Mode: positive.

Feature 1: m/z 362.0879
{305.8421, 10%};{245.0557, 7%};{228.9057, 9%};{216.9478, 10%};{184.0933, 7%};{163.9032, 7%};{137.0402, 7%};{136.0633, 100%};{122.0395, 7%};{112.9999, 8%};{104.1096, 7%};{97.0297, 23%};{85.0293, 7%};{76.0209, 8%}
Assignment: Tentative composition C11H17N5O7P+. Confidence 0.68. RT = 98 s.
Peak assignments: 104.1096 = C5H14NO+ | 97.0297 = C5H5O2+ | 85.0293 = C4H5O2+
Possible structures for C11H16N5O7P [M+H]+ (probability): COP(=O)(O)OC1C(CO)OC(n2cnc3c(N)ncnc32)C1O, p=15% | COP(=O)(O)OCC1OC(n2cnc3c(N)ncnc32)C(O)C1O, p=10% | 2'-O-methyladenosine 5'-monophosphate, COC1C(O)C(COP(=O)(O)O)OC1n1cnc2c(N)ncnc21, p=9% | COCC1OC(n2cnc3c(N)ncnc32)C(O)C1OP(=O)(O)O, p=5% | COP(=O)(O)OC1C(O)C(CO)OC1n1cnc2c(N)ncnc21, p=3% | other, p=58%

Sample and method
Species: Mus musculus
MS platform: maXis
Run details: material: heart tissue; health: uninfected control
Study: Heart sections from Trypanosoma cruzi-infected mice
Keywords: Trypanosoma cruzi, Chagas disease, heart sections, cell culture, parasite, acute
